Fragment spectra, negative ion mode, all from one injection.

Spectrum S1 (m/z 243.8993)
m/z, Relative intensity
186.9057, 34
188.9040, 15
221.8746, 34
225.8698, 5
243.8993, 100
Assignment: Likely inorganic or metal-containing ion.

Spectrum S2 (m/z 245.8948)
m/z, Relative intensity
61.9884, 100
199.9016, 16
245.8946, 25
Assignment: Likely inorganic or metal-containing ion. This scan alone may not settle the call.

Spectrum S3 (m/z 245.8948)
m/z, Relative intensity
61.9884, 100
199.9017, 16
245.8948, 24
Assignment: Likely inorganic or metal-containing ion. This scan alone may not settle the call.
